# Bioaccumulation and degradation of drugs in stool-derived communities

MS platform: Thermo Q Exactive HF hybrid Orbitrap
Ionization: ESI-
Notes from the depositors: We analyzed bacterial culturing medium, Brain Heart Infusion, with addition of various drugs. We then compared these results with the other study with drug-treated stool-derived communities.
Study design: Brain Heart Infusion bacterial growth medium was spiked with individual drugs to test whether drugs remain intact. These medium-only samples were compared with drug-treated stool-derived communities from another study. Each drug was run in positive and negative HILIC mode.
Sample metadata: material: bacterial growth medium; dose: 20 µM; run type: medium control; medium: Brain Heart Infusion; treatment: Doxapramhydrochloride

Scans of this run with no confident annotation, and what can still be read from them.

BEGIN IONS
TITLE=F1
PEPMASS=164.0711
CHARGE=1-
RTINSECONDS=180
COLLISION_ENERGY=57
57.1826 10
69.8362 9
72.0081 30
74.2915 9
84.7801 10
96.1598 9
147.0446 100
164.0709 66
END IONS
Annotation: [M-H]- of C9H11NO2: Phenylalanine, NC(Cc1ccccc1)C(=O)O. Class: Carboxylic acids and derivatives.
Ranked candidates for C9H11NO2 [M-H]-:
  Phenylalanine, NC(Cc1ccccc1)C(=O)O 97%
  something else 3%
Annotated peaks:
  72.0081 = C2H2NO2- loss of C7H8
  147.0446 = C9H7O2- loss of NH3
  164.0709 = C9H10NO2- (precursor)

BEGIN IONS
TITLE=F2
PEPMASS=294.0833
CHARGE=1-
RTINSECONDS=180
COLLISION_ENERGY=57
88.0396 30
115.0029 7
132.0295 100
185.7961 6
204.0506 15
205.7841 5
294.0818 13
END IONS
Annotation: [M-H]- of C10H17NO9; best candidate, uncertain: O=C(O)CC(NCC(=O)C(O)C(O)C(O)CO)C(=O)O. Class: Carboxylic acids and derivatives.
Ranked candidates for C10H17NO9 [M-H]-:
  O=C(O)CC(NCC(=O)C(O)C(O)C(O)CO)C(=O)O 52%
  O=C(O)CC(NCC1(O)OC(CO)C(O)C1O)C(=O)O 4%
  something else 44%
Annotated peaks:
  88.0396 = C3H6NO2-
  115.0029 = C4H3O4- loss of C6H13NO5
  132.0295 = C4H6NO4- loss of C6H10O5
  204.0506 = C7H10NO6- loss of C3H6O3
  294.0818 = C10H16NO9- (precursor)

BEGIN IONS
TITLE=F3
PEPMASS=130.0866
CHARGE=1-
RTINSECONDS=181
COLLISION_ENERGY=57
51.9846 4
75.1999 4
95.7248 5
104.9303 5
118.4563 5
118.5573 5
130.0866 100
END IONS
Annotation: Tentative composition C6H12NO2-. This scan alone may not settle the call.

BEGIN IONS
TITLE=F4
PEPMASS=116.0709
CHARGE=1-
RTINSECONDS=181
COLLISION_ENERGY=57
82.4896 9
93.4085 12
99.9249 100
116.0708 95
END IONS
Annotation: Tentative composition C5H10NO2-. This scan alone may not settle the call.

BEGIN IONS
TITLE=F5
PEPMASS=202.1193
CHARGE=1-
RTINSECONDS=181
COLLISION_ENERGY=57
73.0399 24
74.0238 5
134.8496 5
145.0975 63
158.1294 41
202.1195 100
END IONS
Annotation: Likely GK dipeptide, NCCCCC(NC(=O)CN)C(=O)O or a close isomer (C8H17N3O3, [M-H]-). Class: Carboxylic acids and derivatives.
Ranked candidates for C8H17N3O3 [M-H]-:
  GK dipeptide, NCCCCC(NC(=O)CN)C(=O)O 72%
  N(6)-glycyl-lysine, NCC(=O)NCCCCC(N)C(=O)O 3%
  something else 25%
Annotated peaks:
  73.0399 = C2H5N2O- loss of C6H11NO2
  74.0238 = C2H4NO2- loss of C6H12N2O
  145.0975 = C6H13N2O2- loss of C2H3NO
  158.1294 = C7H16N3O- loss of CO2
  202.1195 = C8H16N3O3- (precursor)

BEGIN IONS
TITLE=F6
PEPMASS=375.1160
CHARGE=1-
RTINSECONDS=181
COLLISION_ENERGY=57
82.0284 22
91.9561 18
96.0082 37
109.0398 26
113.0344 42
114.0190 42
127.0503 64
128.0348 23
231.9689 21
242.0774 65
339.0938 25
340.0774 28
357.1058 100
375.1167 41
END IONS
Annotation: Likely Asp-Glu-Asn, NC(=O)CC(NC(=O)C(CCC(=O)O)NC(=O)C(N)CC(=O)O)C(=O)O or a close isomer (C13H20N4O9, [M-H]-). Class: Polypeptides.
Ranked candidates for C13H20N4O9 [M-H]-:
  Asp-Glu-Asn, NC(=O)CC(NC(=O)C(CCC(=O)O)NC(=O)C(N)CC(=O)O)C(=O)O 73%
  something else 27%
Annotated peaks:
  82.0284 = C4H4NO-
  96.0082 = C4H2NO2-
  109.0398 = C5H5N2O-
  113.0344 = C4H5N2O2-
  114.0190 = C4H4NO3-
  127.0503 = C5H7N2O2-
  128.0348 = C5H6NO3-
  242.0774 = C9H12N3O5- loss of C4H7NO4
  339.0938 = C13H15N4O7- loss of 2 H2O
  340.0774 = C13H14N3O8- loss of H2O + NH3
  357.1058 = C13H17N4O8- loss of H2O
  375.1167 = C13H19N4O9- (precursor)

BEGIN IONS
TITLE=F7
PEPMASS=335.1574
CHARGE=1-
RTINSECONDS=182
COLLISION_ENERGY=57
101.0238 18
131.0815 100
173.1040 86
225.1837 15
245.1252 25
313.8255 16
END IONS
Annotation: Tentative composition C12H23N4O7-. Class: Carboxylic acids and derivatives.
Ranked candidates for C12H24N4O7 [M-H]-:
  NC(N)=NCCCC(NCC(=O)C(O)C(O)C(O)CO)C(=O)O 20%
  NC(N)=NCCCC(N)C(=O)OCC(=O)C(O)C(O)C(O)CO 3%
  something else 77%
Annotated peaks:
  101.0238 = C4H5O3-
  131.0815 = C5H11N2O2-
  173.1040 = C6H13N4O2- loss of C6H10O5

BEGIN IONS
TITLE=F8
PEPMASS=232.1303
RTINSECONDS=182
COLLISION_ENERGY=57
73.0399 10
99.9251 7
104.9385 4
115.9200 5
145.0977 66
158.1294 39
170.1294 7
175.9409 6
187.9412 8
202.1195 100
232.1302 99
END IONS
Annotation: Tentatively Seryl-lysine, NCCCCC(NC(=O)C(N)CO)C(=O)O or a related isomer (C9H19N3O4, [M-H]-). Class: Carboxylic acids and derivatives.
Ranked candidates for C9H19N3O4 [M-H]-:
  Seryl-lysine, NCCCCC(NC(=O)C(N)CO)C(=O)O 69%
  something else 31%
Annotated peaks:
  73.0399 = C2H5N2O- loss of C7H13NO3
  145.0977 = C6H13N2O2- loss of C3H5NO2
  158.1294 = C7H16N3O- loss of C2H2O3
  170.1294 = C8H16N3O- loss of CH2O3
  202.1195 = C8H16N3O3- loss of CH2O
  232.1302 = C9H18N3O4- (precursor)

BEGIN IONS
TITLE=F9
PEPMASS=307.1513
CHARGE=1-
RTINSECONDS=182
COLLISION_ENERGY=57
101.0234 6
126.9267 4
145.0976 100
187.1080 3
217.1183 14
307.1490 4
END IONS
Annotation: [M-H]- of C12H24N2O7, probably fructosyl-lysine, NC(CCCCNCC(=O)C(O)C(O)C(O)CO)C(=O)O. Class: Carboxylic acids and derivatives.
Ranked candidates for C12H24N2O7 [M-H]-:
  fructosyl-lysine, NC(CCCCNCC(=O)C(O)C(O)C(O)CO)C(=O)O 85%
  something else 15%
Annotated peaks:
  101.0234 = C4H5O3-
  145.0976 = C6H13N2O2- (*NCCCCC(N)C(=O)O)
  217.1183 = C9H17N2O4- (*C(O)C(=O)CNCCCCC(N)C(=O)O)
  307.1490 = C12H23N2O7- (precursor)

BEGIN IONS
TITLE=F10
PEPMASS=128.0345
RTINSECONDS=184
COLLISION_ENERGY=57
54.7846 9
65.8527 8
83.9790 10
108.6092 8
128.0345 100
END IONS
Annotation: Tentative composition C5H6NO3-. This scan alone may not settle the call.

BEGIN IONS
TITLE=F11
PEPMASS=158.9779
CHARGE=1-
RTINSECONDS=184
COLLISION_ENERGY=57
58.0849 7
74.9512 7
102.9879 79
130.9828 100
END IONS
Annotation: Reads as magnesium adduct ion (MgC3H3O6-). This scan alone may not settle the call.

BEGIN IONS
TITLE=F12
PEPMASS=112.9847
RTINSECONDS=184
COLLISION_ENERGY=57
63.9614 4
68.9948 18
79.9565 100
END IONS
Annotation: Tentative composition C2F3O2-. This scan alone may not settle the call. The spectrum may be mixed.

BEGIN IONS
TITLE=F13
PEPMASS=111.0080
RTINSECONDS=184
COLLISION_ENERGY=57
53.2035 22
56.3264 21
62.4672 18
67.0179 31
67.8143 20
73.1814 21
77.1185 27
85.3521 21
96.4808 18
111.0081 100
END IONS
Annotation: Composition C5H3O3-; not identified further. This scan alone may not settle the call. Much of the strong signal is not assigned to this ion.

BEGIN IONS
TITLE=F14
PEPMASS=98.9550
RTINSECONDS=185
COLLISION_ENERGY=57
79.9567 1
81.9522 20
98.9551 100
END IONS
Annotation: Likely inorganic or metal-containing ion. This scan alone may not settle the call.

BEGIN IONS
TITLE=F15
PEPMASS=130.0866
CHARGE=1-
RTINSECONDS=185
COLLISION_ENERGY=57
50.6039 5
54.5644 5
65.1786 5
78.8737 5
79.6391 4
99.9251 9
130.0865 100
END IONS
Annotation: Tentative composition C6H12NO2-. This scan alone may not settle the call.

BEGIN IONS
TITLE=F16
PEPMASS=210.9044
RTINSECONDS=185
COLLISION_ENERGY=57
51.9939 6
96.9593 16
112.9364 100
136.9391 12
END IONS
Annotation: Likely inorganic or metal-containing ion.
